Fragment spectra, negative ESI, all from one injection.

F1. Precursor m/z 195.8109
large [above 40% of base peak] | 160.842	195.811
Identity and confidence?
Likely inorganic or metal-containing ion. A better scan would help confirm this. Estimated probability 0.78. It comes off at 6.7 min. Energy setting: 57.

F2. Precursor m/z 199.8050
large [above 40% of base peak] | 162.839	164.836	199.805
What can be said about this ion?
Likely inorganic or metal-containing ion. A better scan would help confirm this. Estimated probability 0.78. It comes off at 6.7 min. Energy setting: 57.

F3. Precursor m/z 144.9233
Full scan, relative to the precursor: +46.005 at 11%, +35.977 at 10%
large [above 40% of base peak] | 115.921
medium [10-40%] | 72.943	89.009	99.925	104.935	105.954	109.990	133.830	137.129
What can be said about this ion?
Likely inorganic or metal-containing ion. Estimated probability 0.65. It comes off at 6.7 min. Energy setting: 57.

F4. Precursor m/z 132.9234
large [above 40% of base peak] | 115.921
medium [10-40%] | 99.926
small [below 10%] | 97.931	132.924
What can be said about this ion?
Likely inorganic or metal-containing ion. Estimated probability 0.80. The spectrum may be mixed. It comes off at 6.7 min. Energy setting: 57.

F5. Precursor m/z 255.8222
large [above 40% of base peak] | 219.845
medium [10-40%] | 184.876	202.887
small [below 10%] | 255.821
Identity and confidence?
Likely inorganic or metal-containing ion. Estimated probability 0.80. It comes off at 6.8 min. Energy setting: 57.

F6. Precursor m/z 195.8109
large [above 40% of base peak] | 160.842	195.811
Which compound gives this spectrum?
Likely inorganic or metal-containing ion. Estimated probability 0.80. It comes off at 6.8 min. Energy setting: 57.

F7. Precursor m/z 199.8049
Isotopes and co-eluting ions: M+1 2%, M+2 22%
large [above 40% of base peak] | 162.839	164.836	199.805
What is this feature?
Likely inorganic or metal-containing ion. A better scan would help confirm this. Estimated probability 0.78. It comes off at 6.8 min. Energy setting: 57.

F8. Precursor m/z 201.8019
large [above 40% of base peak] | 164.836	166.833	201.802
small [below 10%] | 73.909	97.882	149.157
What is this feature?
Likely inorganic or metal-containing ion. Estimated probability 0.65. It comes off at 6.8 min. Energy setting: 57.

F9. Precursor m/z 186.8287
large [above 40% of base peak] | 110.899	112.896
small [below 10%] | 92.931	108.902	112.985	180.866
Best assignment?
Likely inorganic or metal-containing ion. Estimated probability 0.80. It comes off at 6.8 min. Energy setting: 57.

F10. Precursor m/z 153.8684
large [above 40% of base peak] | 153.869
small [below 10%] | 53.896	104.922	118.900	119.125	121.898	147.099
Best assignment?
Likely inorganic or metal-containing ion. Estimated probability 0.65. It comes off at 6.9 min. Energy setting: 57.

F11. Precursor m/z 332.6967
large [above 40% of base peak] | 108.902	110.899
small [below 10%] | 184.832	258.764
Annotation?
Likely inorganic or metal-containing ion. Estimated probability 0.80. It comes off at 6.9 min. Energy setting: 57.

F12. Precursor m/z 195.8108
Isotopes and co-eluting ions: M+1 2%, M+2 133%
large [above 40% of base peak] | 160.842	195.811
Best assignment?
Likely inorganic or metal-containing ion. Estimated probability 0.80. It comes off at 6.9 min. Energy setting: 57.

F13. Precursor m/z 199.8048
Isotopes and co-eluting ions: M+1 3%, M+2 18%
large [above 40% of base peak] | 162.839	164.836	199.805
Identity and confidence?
Likely inorganic or metal-containing ion. A better scan would help confirm this. Estimated probability 0.78. It comes off at 6.9 min. Energy setting: 57.

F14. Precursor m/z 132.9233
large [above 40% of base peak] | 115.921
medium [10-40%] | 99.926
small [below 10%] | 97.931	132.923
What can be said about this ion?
Likely inorganic or metal-containing ion. A better scan would help confirm this. Estimated probability 0.77. It comes off at 6.9 min. Energy setting: 57.

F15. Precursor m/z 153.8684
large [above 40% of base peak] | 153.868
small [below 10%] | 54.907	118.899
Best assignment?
Likely inorganic or metal-containing ion. A better scan would help confirm this. Estimated probability 0.78. It comes off at 6.9 min. Energy setting: 57.

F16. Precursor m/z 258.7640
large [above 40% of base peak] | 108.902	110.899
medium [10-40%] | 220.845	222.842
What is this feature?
Likely inorganic or metal-containing ion. A better scan would help confirm this. Estimated probability 0.78. It comes off at 6.9 min. Energy setting: 57.

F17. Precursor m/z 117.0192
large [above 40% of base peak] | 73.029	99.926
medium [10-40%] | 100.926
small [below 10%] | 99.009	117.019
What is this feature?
Likely Succinic acid, O=C(O)CCC(=O)O (C4H6O4, [M-H]-). The spectrum may be mixed. It comes off at 6.9 min. Energy setting: 57.

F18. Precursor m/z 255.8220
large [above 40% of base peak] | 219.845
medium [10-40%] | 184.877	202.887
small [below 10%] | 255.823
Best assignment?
Likely inorganic or metal-containing ion. Estimated probability 0.80. It comes off at 6.9 min. Energy setting: 57.

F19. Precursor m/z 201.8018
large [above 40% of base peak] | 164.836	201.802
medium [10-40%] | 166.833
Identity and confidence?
Likely inorganic or metal-containing ion. A better scan would help confirm this. Estimated probability 0.78. It comes off at 6.9 min. Energy setting: 57.

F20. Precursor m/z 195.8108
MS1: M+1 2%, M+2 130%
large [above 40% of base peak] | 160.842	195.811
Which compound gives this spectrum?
Likely inorganic or metal-containing ion. Estimated probability 0.80. It comes off at 7.0 min. Energy setting: 57.

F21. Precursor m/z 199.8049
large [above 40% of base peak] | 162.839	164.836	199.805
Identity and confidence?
Likely inorganic or metal-containing ion. A better scan would help confirm this. Estimated probability 0.78. It comes off at 7.0 min. Energy setting: 57.

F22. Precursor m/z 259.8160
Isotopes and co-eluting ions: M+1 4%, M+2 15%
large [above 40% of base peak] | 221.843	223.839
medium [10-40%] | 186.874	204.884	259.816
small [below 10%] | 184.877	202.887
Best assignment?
Likely inorganic or metal-containing ion. Estimated probability 0.80. It comes off at 7.0 min. Energy setting: 57.

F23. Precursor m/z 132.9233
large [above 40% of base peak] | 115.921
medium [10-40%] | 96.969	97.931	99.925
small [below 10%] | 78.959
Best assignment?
Likely inorganic or metal-containing ion. A better scan would help confirm this. Estimated probability 0.78. The spectrum may be mixed. It comes off at 7.0 min. Energy setting: 57.

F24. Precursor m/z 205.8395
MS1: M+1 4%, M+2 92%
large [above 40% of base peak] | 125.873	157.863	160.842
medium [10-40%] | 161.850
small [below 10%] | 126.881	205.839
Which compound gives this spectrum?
Likely inorganic or metal-containing ion. Estimated probability 0.80. It comes off at 7.0 min. Energy setting: 57.

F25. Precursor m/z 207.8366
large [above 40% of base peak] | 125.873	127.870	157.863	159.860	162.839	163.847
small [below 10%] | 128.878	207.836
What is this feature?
Likely inorganic or metal-containing ion. Estimated probability 0.80. It comes off at 7.0 min. Energy setting: 57.

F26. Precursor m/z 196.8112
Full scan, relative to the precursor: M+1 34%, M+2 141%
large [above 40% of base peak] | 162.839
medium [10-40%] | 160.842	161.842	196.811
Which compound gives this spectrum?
Likely inorganic or metal-containing ion. Estimated probability 0.80. It comes off at 7.0 min. Energy setting: 57.

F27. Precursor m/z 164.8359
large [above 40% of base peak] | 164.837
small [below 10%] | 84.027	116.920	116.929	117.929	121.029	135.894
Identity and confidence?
Likely inorganic or metal-containing ion. Estimated probability 0.80. It comes off at 7.0 min. Energy setting: 57.

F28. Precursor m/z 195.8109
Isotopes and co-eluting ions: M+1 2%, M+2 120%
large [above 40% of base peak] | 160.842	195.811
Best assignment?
Likely inorganic or metal-containing ion. Estimated probability 0.80. It comes off at 7.0 min. Energy setting: 57.

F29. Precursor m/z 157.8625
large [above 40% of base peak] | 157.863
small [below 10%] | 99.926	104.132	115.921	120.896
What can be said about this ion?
Likely inorganic or metal-containing ion. Estimated probability 0.65. It comes off at 7.0 min. Energy setting: 57.

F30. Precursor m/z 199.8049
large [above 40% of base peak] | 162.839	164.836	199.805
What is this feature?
Likely inorganic or metal-containing ion. A better scan would help confirm this. Estimated probability 0.78. It comes off at 7.0 min. Energy setting: 57.

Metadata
Organism: Homo sapiens; Rickettsia parkeri
MS platform: Thermo Q Exactive HF hybrid Orbitrap
Time: 4 days
Strain: A549
Material: A549 cells
Treatment: Rickettsia parkeri infection
This injection: genotype: Rickettsia parkeri & human
Study: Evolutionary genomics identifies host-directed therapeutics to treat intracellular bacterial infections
